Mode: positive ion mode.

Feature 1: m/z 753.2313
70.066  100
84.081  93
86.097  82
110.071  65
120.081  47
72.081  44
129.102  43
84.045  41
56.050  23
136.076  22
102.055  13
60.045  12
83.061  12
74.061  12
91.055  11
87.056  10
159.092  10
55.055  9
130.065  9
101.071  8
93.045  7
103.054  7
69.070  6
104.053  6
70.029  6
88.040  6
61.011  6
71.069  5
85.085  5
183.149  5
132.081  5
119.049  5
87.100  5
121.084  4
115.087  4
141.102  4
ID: Low-mass fragments fit 159.092 C10H11N2+, 130.065 C9H8N+, 120.081 C8H10N+, 110.071 C5H8N3+, 103.054 C8H7+, 102.055 C4H8NO2+, 101.071 C4H9N2O+, 93.045 C5H5N2+, 91.055 C7H7+, 88.040 C3H6NO2+, 87.056 C3H7N2O+, 86.097 C5H12N+, 84.081 C5H10N+, 84.045 C4H6NO+, 83.061 C4H7N2+, 74.061 C3H8NO+, 72.081 C4H10N+, 70.066 C4H8N+, 70.029 C3H4NO+, 69.070 C5H9+, 60.045 C2H6NO+, 56.050 C3H6N+, 55.055 C4H7+. Possible markers: 120.081 (phenylalanine immonium), 110.071 (histidine immonium), 86.097 (leucine or isoleucine immonium). RT 145 s.

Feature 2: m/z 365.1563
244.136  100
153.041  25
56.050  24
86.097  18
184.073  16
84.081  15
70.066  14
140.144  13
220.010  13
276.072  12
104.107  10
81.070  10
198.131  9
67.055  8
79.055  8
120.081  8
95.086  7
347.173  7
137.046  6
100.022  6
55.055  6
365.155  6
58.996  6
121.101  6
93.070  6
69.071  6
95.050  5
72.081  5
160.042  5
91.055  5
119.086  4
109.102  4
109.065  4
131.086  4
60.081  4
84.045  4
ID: Low-mass fragments fit 140.144 C9H18N+, 121.101 C9H13+, 120.081 C8H10N+, 104.107 C5H14NO+, 95.086 C7H11+, 95.050 C6H7O+, 93.070 C7H9+, 86.097 C5H12N+, 84.081 C5H10N+, 81.070 C6H9+, 79.055 C6H7+, 72.081 C4H10N+, 70.066 C4H8N+, 69.071 C5H9+, 67.055 C5H7+, 56.050 C3H6N+, 55.055 C4H7+. Possible markers: 84.081 (lysine or pipecolate immonium). RT 144 s.

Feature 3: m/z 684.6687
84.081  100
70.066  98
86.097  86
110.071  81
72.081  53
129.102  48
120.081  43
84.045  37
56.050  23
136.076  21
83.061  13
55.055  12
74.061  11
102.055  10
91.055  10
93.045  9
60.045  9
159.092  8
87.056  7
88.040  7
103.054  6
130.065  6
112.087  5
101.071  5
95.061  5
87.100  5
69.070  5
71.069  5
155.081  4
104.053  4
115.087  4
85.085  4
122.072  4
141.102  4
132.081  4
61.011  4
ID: Low-mass fragments fit 159.092 C10H11N2+, 130.065 C9H8N+, 120.081 C8H10N+, 112.087 C5H10N3+, 110.071 C5H8N3+, 103.054 C8H7+, 102.055 C4H8NO2+, 101.071 C4H9N2O+, 95.061 C5H7N2+, 93.045 C5H5N2+, 91.055 C7H7+, 88.040 C3H6NO2+, 87.056 C3H7N2O+, 86.097 C5H12N+, 84.081 C5H10N+, 84.045 C4H6NO+, 83.061 C4H7N2+, 74.061 C3H8NO+, 72.081 C4H10N+, 70.066 C4H8N+, 60.045 C2H6NO+, 56.050 C3H6N+, 55.055 C4H7+. Possible markers: 120.081 (phenylalanine immonium), 110.071 (histidine immonium), 86.097 (leucine or isoleucine immonium). RT 145 s.

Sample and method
Species: Golden Syrian hamster
Instrument: Q Exactive Plus
Study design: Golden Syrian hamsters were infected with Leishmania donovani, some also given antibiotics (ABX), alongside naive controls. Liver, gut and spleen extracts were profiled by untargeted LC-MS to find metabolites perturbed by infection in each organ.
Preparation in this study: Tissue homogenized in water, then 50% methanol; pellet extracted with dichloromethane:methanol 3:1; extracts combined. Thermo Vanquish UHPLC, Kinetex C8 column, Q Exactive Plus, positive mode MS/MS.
Health: uninfected
Material: gut
Method: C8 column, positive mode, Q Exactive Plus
Treatment: no antibiotics
Project: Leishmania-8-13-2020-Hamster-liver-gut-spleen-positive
